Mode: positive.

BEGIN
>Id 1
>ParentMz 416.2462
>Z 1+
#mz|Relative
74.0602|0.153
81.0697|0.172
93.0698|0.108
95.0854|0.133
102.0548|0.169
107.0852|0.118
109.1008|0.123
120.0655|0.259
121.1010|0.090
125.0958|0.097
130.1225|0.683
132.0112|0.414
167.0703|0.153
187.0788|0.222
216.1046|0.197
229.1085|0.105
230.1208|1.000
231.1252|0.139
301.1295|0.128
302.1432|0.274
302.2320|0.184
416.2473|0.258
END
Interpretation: Best ion formula, uncertain: C21H38NO5S+. This scan alone may not settle the call. (p = 0.63). Elutes at 3.9 min.
Annotated peaks: 74.0602: C3H8NO+; 81.0697: C6H9+; 93.0698: C7H9+; 95.0854: C7H11+; 102.0548: C4H8NO2+; 107.0852: C8H11+; 109.1008: C8H13+; 120.0655: C4H10NO3+; 125.0958: C8H13O+; 130.1225: C7H16NO+; 132.0112: C4H6NO2S+; 167.0703: C9H11O3+; 187.0788: C9H15O2S+; 216.1046: C10H18NO2S+; 229.1085: C11H17O5+ (C10H21NS lost); 230.1208: C11H20NO2S+ (C10H18O3 lost); 302.1432: C14H24NO4S+ (C7H14O lost); 302.2320: C16H32NO4+ (C5H6OS lost); 416.2473: C21H38NO5S+ (precursor)

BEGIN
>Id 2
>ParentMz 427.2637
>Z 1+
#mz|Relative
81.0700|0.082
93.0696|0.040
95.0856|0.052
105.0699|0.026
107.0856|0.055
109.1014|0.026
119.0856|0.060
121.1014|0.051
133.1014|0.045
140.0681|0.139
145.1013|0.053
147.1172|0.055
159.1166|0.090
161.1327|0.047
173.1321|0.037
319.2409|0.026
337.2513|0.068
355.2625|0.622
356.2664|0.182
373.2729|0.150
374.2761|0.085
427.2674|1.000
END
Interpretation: Best ion formula, uncertain: C21H40NaO7+. Another ion of the same compound would help confirm this. Some main peaks are unassigned, so the spectrum may be mixed. Elutes at 3.9 min.

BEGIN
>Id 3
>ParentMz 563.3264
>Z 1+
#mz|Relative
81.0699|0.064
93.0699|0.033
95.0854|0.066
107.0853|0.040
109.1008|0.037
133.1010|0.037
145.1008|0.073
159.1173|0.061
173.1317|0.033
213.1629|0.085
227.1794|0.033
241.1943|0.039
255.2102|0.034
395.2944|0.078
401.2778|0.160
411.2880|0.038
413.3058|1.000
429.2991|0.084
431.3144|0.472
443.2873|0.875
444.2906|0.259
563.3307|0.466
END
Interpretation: Candidate ion formulas, none certain: C28H53O7P2+ (score 0.20, explains 100%). Precursor loses C6H10O5 to 401.2778. Fragments with one fitting formula: 159.1173 C12H15+, 95.0854 C7H11+, 81.0699 C6H9+. Elutes at 3.8 min.

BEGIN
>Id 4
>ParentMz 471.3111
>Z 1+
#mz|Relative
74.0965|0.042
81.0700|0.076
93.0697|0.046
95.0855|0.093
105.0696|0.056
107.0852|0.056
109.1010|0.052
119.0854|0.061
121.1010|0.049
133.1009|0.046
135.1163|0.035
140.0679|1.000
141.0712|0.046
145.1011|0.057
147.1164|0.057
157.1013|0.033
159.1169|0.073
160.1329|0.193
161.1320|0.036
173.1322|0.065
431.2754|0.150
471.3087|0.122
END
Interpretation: Ion formula C29H43O5+; adduct and structure open. Some main peaks are unassigned, so the spectrum may be mixed. Elutes at 3.9 min.

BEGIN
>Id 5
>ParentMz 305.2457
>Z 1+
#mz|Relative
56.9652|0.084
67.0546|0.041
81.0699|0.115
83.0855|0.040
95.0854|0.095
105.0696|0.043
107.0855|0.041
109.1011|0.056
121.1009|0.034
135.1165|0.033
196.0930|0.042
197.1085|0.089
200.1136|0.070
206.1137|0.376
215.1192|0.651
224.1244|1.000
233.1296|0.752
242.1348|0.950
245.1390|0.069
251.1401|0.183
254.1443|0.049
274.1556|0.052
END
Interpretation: C20H33O2+; most likely C20H32O2 as [M+H]+. No structure assigned. Some main peaks are unassigned, so the spectrum may be mixed. Elutes at 3.9 min.

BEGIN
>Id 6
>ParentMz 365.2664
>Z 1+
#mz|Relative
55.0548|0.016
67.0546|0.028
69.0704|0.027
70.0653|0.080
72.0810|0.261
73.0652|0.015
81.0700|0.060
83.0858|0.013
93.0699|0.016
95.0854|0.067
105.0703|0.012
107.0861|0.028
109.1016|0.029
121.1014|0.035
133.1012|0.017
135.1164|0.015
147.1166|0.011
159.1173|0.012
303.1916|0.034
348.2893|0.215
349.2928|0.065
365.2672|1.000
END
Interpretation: Fragments with one fitting formula: 133.1012 C10H13+, 109.1016 C8H13+, 107.0861 C8H11+, 95.0854 C7H11+, 93.0699 C7H9+, 83.0858 C6H11+, 81.0700 C6H9+, 72.0810 C4H10N+, 70.0653 C4H8N+, 69.0704 C5H9+, 67.0546 C5H7+, 55.0548 C4H7+. Elutes at 3.9 min.

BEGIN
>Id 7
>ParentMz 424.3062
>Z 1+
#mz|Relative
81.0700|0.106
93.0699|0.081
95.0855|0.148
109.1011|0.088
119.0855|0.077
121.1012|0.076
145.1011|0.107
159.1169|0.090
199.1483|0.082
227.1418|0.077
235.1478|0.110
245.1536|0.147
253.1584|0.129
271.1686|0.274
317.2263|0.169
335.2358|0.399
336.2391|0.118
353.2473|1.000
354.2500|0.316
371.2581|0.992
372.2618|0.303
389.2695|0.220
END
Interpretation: C24H42NO5+; most likely C24H38O5 as [M+NH4]+. No structure assigned. Likely class: Steroids and steroid derivatives. This scan alone may not settle the call. (p = 0.78). Elutes at 4.0 min.
Candidates for C24H38O5 [M+NH4]+, with the chance of each: 0.23 3-alpha-7-beta-12-keto, CC(CCC(=O)O)C1CCC2C3C(O)CC4CC(O)CCC4(C)C3CC(=O)C12C; 0.11 7-Ketodeoxycholic acid, CC(CCC(=O)O)C1CCC2C3C(=O)CC4CC(O)CCC4(C)C3CC(O)C12C; 0.05 3beta,7alpha,12alpha-Trihydroxychol-5-en-24-oic Acid, CC(CCC(=O)O)C1CCC2C3C(O)C=C4CC(O)CCC4(C)C3CC(O)C12C; 0.04 3-Dehydrocholic acid, CC(CCC(=O)O)C1CCC2C3C(O)CC4CC(=O)CCC4(C)C3CC(O)C12C; 0.57 none of these
Annotated peaks: 81.0700: C6H9+; 93.0699: C7H9+; 95.0855: C7H11+; 109.1011: C8H13+; 119.0855: C9H11+; 145.1011: C11H13+; 159.1169: C12H15+; 199.1483: C15H19+; 227.1418: C16H19O+ (C8H23NO4 lost); 335.2358: C24H31O+ (H11NO4 lost); 353.2473: C24H33O2+ (H9NO3 lost); 371.2581: C24H35O3+ (2 H2O + NH3 lost); 389.2695: C24H37O4+ (H2O + NH3 lost)

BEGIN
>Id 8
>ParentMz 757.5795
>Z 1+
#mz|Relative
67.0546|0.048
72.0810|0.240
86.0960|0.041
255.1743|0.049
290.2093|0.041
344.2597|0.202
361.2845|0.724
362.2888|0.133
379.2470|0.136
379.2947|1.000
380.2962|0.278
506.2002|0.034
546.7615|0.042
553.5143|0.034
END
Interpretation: Best ion formula, uncertain: C44H77N4O6+. (p = 0.58). Elutes at 4.0 min.
Annotated peaks: 67.0546: C5H7+; 72.0810: C4H10N+; 86.0960: C5H12N+; 255.1743: C18H23O+; 344.2597: C22H34NO2+; 361.2845: C22H37N2O2+

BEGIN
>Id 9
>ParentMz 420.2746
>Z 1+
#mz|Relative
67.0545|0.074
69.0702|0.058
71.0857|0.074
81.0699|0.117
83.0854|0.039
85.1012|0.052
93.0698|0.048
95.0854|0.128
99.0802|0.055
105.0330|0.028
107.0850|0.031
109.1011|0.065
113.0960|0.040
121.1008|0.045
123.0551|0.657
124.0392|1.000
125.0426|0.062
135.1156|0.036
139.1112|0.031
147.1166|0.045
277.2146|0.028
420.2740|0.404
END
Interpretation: Ion formula C24H38NO5+; adduct and structure open. Likely class: Steroids and steroid derivatives. This scan alone may not settle the call. (p = 0.96). Elutes at 3.8 min.
Annotated peaks: 67.0545: C5H7+; 69.0702: C5H9+; 71.0857: C5H11+; 81.0699: C6H9+; 85.1012: C6H13+; 93.0698: C7H9+; 95.0854: C7H11+; 99.0802: C6H11O+; 109.1011: C8H13+; 113.0960: C7H13O+; 147.1166: C11H15+; 420.2740: C24H38NO5+ (precursor)

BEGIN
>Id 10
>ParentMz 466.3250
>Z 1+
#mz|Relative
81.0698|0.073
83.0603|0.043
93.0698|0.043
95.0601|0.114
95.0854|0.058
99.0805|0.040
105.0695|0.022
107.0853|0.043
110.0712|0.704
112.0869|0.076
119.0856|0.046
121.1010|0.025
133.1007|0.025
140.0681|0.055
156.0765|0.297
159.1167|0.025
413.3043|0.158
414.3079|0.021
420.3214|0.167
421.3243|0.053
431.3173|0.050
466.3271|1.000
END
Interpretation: Best ion formula, uncertain: C25H44N3O5+. (p = 0.53). Elutes at 3.9 min.
Candidates for C25H43N3O5 [M+H]+, with the chance of each: 0.10 O=C(O)CCCCCCCCCCCCCCCCCC(=O)NC(Cc1cnc[nH]1)C(=O)O (in silico); 0.90 none of these
Annotated peaks: 81.0698: C6H9+; 83.0603: C4H7N2+; 93.0698: C7H9+; 95.0601: C5H7N2+; 95.0854: C7H11+; 99.0805: C6H11O+; 107.0853: C8H11+; 110.0712: C5H8N3+; 112.0869: C5H10N3+; 119.0856: C9H11+; 156.0765: C6H10N3O2+; 420.3214: C24H42N3O3+ (CH2O2 lost); 466.3271: C25H44N3O5+ (precursor)

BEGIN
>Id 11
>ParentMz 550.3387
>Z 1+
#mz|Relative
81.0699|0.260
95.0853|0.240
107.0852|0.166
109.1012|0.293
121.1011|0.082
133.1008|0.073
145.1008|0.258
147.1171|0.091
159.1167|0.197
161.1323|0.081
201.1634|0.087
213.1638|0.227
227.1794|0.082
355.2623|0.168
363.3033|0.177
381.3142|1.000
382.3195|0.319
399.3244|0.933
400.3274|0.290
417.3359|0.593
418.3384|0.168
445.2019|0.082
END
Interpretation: C27H52NO8S+; most likely C27H48O8S as [M+NH4]+. No structure assigned. Elutes at 3.9 min.

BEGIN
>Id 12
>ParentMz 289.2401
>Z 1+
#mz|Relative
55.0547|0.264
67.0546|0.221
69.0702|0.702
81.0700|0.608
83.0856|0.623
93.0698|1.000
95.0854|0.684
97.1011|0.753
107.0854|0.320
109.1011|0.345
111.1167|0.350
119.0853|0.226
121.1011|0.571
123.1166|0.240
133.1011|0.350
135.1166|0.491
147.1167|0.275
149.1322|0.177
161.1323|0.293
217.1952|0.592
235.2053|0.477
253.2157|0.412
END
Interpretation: C16H33O4+; most likely C16H32O4 as [M+H]+. No structure assigned. Likely class: Fatty Acyls. (p = 1.00). Elutes at 3.9 min.
Candidates for C16H32O4 [M+H]+, with the chance of each: 0.13 10,16-dihydroxyhexadecanoic acid, O=C(O)CCCCCCCCC(O)CCCCCCO; 0.05 9,16-dihydroxy-palmitic acid, O=C(O)CCCCCCCC(O)CCCCCCCO; 0.03 11,16-dihydroxyhexadecanoic acid, O=C(O)CCCCCCCCCC(O)CCCCCO; 0.79 none of these
Annotated peaks: 55.0547: C4H7+; 67.0546: C5H7+; 69.0702: C5H9+; 81.0700: C6H9+; 83.0856: C6H11+; 93.0698: C7H9+ (C9H24O4 lost); 95.0854: C7H11+ (C9H22O4 lost); 97.1011: C7H13+ (C9H20O4 lost); 107.0854: C8H11+ (C8H22O4 lost); 109.1011: C8H13+ (C8H20O4 lost); 111.1167: C8H15+ (C8H18O4 lost); 119.0853: C9H11+ (C7H22O4 lost); 123.1166: C9H15+ (C7H18O4 lost); 133.1011: C10H13+ (C6H20O4 lost); 135.1166: C10H15+ (C6H18O4 lost); 147.1167: C11H15+ (C5H18O4 lost); 149.1322: C11H17+ (C5H16O4 lost); 217.1952: C16H25+ (H8O4 lost); 235.2053: C16H27O+ (3 H2O lost); 253.2157: C16H29O2+ (2 H2O lost)

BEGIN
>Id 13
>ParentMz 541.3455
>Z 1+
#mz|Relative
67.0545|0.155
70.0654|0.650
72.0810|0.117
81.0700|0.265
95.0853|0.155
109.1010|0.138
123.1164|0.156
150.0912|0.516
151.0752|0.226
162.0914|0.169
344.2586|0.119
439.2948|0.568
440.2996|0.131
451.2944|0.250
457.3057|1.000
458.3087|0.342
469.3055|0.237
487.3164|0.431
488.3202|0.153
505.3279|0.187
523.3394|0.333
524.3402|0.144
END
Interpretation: Candidate ion formulas, none certain: C28H49N2O8+ (score 0.08, explains 96%). Precursor loses 2 H2O to 505.3279, 3 H2O to 487.3164. Fragments with one fitting formula: 81.0700 C6H9+, 72.0810 C4H10N+, 70.0654 C4H8N+, 67.0545 C5H7+. Elutes at 3.8 min.

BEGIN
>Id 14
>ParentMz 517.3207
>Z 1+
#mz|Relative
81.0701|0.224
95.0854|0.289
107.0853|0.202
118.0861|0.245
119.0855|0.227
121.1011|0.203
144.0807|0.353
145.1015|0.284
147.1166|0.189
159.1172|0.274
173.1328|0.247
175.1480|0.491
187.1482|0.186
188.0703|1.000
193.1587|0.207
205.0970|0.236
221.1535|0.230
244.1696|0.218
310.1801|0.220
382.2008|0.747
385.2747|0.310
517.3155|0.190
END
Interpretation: Fragments with one fitting formula: 173.1328 C13H17+, 159.1172 C12H15+, 147.1166 C11H15+, 145.1015 C11H13+, 144.0807 C10H10N+, 119.0855 C9H11+, 118.0861 C5H12NO2+, 95.0854 C7H11+, 81.0701 C6H9+. Elutes at 3.9 min.

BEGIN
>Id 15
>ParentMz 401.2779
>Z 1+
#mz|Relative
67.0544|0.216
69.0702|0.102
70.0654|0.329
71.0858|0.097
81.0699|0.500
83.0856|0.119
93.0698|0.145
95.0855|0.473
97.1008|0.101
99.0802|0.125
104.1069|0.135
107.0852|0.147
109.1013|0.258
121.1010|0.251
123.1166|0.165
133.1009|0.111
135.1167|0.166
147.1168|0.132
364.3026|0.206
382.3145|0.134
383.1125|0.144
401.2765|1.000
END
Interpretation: Best ion formula, uncertain: C22H38N2NaO3+. Another ion of the same compound would help confirm this. (p = 0.71). Elutes at 3.9 min.
Annotated peaks: 67.0544: C5H7+; 69.0702: C5H9+; 70.0654: C4H8N+; 71.0858: C5H11+; 81.0699: C6H9+; 83.0856: C6H11+; 93.0698: C7H9+; 95.0855: C7H11+; 97.1008: C7H13+; 99.0802: C6H11O+; 104.1069: C5H14NO+; 107.0852: C8H11+; 109.1013: C8H13+; 123.1166: C9H15+; 133.1009: C10H13+; 135.1167: C10H15+; 147.1168: C11H15+; 401.2765: C22H38N2NaO3+ (precursor)

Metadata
Sample origin: Mus musculus
MS platform: Q Exactive
Study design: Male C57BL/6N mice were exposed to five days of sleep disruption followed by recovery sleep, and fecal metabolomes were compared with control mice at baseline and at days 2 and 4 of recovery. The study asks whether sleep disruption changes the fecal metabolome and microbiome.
Strain: C57BL/6N
Material: feces
Method: C18 UHPLC, Q Exactive, positive mode
Study: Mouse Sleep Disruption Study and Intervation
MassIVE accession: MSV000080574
